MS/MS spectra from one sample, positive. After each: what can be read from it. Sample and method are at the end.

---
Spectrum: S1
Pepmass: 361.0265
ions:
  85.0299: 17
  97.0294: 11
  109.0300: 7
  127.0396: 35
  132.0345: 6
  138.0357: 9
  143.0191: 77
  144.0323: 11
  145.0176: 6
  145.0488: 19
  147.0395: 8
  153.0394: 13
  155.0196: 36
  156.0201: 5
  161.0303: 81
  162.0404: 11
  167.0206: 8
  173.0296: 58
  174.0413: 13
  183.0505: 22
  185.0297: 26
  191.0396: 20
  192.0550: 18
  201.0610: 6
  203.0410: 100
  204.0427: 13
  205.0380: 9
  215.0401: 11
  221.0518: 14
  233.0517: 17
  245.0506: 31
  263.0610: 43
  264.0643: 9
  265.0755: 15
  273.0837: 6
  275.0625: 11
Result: Likely inorganic or metal-containing ion. A better scan would help confirm this. (p = 0.78). Elutes at 0.2 min.

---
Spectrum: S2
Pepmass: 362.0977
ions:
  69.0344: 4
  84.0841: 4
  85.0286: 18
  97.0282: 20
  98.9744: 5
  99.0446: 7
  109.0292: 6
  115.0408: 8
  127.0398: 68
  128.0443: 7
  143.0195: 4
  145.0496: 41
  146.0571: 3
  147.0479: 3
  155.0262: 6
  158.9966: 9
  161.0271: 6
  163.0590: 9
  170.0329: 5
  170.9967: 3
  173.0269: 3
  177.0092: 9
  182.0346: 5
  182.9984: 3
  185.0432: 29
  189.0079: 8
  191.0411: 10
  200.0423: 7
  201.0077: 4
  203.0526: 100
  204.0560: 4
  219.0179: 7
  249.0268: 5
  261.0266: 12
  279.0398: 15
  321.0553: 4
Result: Small ions: 127.0398 C6H7O3+, 109.0292 C6H5O2+, 99.0446 C5H7O2+, 85.0286 C4H5O2+. Elutes at 0.4 min.

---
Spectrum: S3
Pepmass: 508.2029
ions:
  103.0545: 3
  120.0815: 85  # C8H10N+
  121.0851: 5
  127.0412: 4
  145.0486: 5  # C6H9O4+
  149.0591: 8  # C9H9O2+
  166.0869: 100  # C9H12NO2+
  167.0894: 12
Result: Ion formula probably C21H34NO13+. This ion alone may not settle the call. (p = 0.74). Elutes at 0.5 min.

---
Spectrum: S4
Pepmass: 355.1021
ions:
  117.0343: 5  # C8H5O+
  135.0465: 15
  145.0274: 19
  163.0394: 100  # C9H7O3+ caffeoyl acylium
Result: [M+H]+ of C16H18O9, probably Chlorogenic Acid, O=C(C=Cc1ccc(O)c(O)c1)OC1CC(O)(C(=O)O)CC(O)C1O. Likely class: Cinnamic acids and derivatives. (p = 0.87). Elutes at 2.3 min.
Possible structures for C16H18O9 [M+H]+ (probability): Chlorogenic Acid, O=C(C=Cc1ccc(O)c(O)c1)OC1CC(O)(C(=O)O)CC(O)C1O 87% | Cryptochlorogenic acid, O=C(C=Cc1ccc(O)c(O)c1)OC1C(O)CC(O)(C(=O)O)CC1O 4% | something else 9%

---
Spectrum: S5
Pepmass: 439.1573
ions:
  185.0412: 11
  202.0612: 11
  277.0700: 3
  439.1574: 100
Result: Ion formula probably C19H28NaO10+. A better scan would help confirm this. Elutes at 3.0 min.

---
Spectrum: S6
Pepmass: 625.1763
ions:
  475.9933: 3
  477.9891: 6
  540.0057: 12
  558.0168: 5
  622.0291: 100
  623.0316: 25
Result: The ion is C28H33O16+. Some main peaks are unassigned, so the spectrum may be mixed. Elutes at 3.5 min.

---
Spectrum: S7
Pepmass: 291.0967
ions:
  115.0584: 6
  118.0654: 13  # C8H8N+
  130.0650: 76  # C9H8N+
  132.0794: 19
  133.0848: 9
  142.0680: 7
  143.0720: 5
  144.0824: 10
  146.0589: 25
  157.0750: 8
  158.0833: 6
  159.0914: 100  # C10H11N2+
  160.0948: 12
  170.0602: 37  # C11H8NO+
  181.0772: 6
  185.0706: 54  # C11H9N2O+
  186.0722: 10
  188.0718: 49
  200.0675: 6
  201.0997: 8
  227.0813: 27  # C13H11N2O2+ loss of CH2O2 + H2O
  228.0867: 6
  245.0931: 7  # C13H13N2O3+ loss of CH2O2
Result: [M+H]+ of C14H14N2O5; best candidate, uncertain: Malonyltryptophan, O=C(O)CC(=O)NC(Cc1c[nH]c2ccccc12)C(=O)O. Likely class: Carboxylic acids and derivatives. (p = 0.66). Elutes at 3.6 min.
Possible structures for C14H14N2O5 [M+H]+ (probability): Malonyltryptophan, O=C(O)CC(=O)NC(Cc1c[nH]c2ccccc12)C(=O)O 66% | something else 34%

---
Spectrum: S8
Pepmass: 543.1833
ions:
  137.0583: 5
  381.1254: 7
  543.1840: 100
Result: The ion is C26H32NaO11+. A better scan would help confirm this. Elutes at 3.8 min.

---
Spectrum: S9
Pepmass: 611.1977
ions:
  153.0181: 3
  177.0572: 3
  301.0711: 100  # C16H13O6+
  302.0738: 20
  303.0863: 32  # C16H15O6+
  304.0900: 5
  463.1241: 9  # C22H23O11+
Result: [M+H]+ of C28H34O15; probably Hesperidin, COc1ccc(C2CC(=O)c3c(O)cc(OC4OC(COC5OC(C)C(O)C(O)C5O)C(O)C(O)C4O)cc3O2)cc1O or a near isomer. Likely class: Flavonoids. (p = 0.88). Elutes at 4.1 min.
Possible structures for C28H34O15 [M+H]+ (probability): Hesperidin, COc1ccc(C2CC(=O)c3c(O)cc(OC4OC(COC5OC(C)C(O)C(O)C5O)C(O)C(O)C4O)cc3O2)cc1O 43% | Neohesperidin, COc1ccc(C2CC(=O)c3c(O)cc(OC4OC(CO)C(O)C(O)C4OC4OC(C)C(O)C(O)C4O)cc3O2)cc1O 11% | something else 46%

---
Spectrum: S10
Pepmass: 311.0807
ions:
  92.0502: 10  # C6H6N+ (*c1ccc(N)cc1)
  108.0447: 38  # C6H6NO+
  127.0505: 4  # C5H7N2O2+
  141.0527: 5
  154.0614: 12  # C6H8N3O2+ (*Nc1cc(OC)nc(OC)n1)
  155.0685: 7
  156.0114: 32  # C6H6NO2S+ (*S(=O)(=O)c1ccc(N)cc1)
  156.0769: 100  # C6H10N3O2+ (*Nc1cc(OC)nc(OC)n1)
  157.0788: 6
  173.0585: 7
  218.0230: 7  # C6H8N3O4S+ (*S(=O)(=O)Nc1cc(OC)nc(OC)n1)
  230.0792: 4
  245.1034: 9  # C12H13N4O2+ loss of H2O2S
  311.0811: 14  # precursor
Result: [M+H]+ of C12H14N4O4S, probably Sulfadimethoxine, COc1cc(NS(=O)(=O)c2ccc(N)cc2)nc(OC)n1. Likely class: Benzene and substituted derivatives. (p = 0.79). Elutes at 4.4 min.
Possible structures for C12H14N4O4S [M+H]+ (probability): Sulfadimethoxine, COc1cc(NS(=O)(=O)c2ccc(N)cc2)nc(OC)n1 79% | sulphamoprine, COc1cc(OC)nc(NS(=O)(=O)c2ccc(N)cc2)n1 9% | Sulfadoxine, COc1ncnc(NS(=O)(=O)c2ccc(N)cc2)c1OC 5% | something else 7%

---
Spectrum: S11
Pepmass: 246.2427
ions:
  70.0678: 5
  88.0772: 14
  106.0871: 12
  149.0122: 3
  184.2070: 4  # C12H26N+ loss of C2H6O2
  202.2155: 9
  228.2320: 24  # C14H30NO+ loss of H2O
  229.2346: 3
  246.2436: 100  # precursor
Result: The ion is C14H32NO2+. A better scan would help confirm this. (p = 0.98). Elutes at 5.1 min.

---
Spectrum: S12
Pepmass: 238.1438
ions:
  109.0657: 11  # C7H9O+
  119.0862: 7  # C9H11+
  121.0894: 5
  136.1123: 33  # C9H14N+
  137.0966: 5  # C9H13O+
  137.1170: 3
  148.0754: 19  # C9H10NO+ loss of C4H10O2
  149.0849: 4
  150.1285: 6  # C10H16N+ loss of C3H4O3
  178.1229: 100  # C11H16NO+ loss of C2H4O2
  179.1255: 11
  238.1441: 9  # precursor
Result: Ion C13H20NO3+, likely [M+H]+ of C13H19NO3; structure open. (p = 0.88). Elutes at 5.4 min.

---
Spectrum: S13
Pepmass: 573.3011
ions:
  98.9833: 4  # H4O4P+
  155.0100: 20  # C3H8O5P+
  173.0226: 7
  239.2370: 10  # C16H31O+
  257.2496: 4
  261.0331: 5
  313.2741: 100  # C19H37O3+
  314.2746: 17
  315.2742: 3
  393.2375: 4
Result: Probably LPI 16:0, C25H49O12P, as [M+H]+. (p = 0.90). Elutes at 6.8 min.

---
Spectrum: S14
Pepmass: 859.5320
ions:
  263.2379: 9  # C18H31O+
  283.0193: 16
  284.0233: 4
  337.2749: 6  # C21H37O3+
  573.4854: 4
  599.5031: 100  # C39H67O4+
  600.5074: 51
  601.5106: 11
  802.5323: 4
  856.5055: 4
Result: A weak lead: PI 36:4, C45H79O13P, [M+H]+. (p = 0.52). Elutes at 8.6 min.

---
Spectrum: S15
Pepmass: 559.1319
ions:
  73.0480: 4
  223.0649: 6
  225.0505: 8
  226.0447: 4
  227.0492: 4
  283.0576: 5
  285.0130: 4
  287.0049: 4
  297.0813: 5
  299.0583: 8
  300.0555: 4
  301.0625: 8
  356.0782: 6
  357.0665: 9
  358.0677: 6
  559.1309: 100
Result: Likely siloxane background ion. A better scan would help confirm this. (p = 0.93). Elutes at 9.0 min.

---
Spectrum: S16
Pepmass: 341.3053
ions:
  71.0884: 7
  81.0707: 6  # C6H9+
  83.0866: 7
  85.1022: 12  # C6H13+
  89.0620: 7
  95.0851: 18  # C7H11+
  97.1013: 6  # C7H13+
  103.0777: 5
  109.1017: 17  # C8H13+
  123.1168: 8  # C9H15+
  149.1335: 6  # C11H17+
  285.2788: 24  # C18H37O2+ loss of C3H4O
  341.3050: 100  # precursor
Result: Probably MG 18:0, C21H42O4, as [M+H-H2O]+. (p = 0.72). Elutes at 9.1 min.

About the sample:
Source given for the study: food metagenome
MS platform: maXis
Run details: setting: solid material, frozen; extract: ethanol-water (19:1); food category: food_source_plant; method: C18 reverse phase UHPLC, ESI positive, Bruker maXis impact HD; material: Sorbet_fruit_noncitrus_flavor
Title: GFOP - Food - Beverage - Data set 1
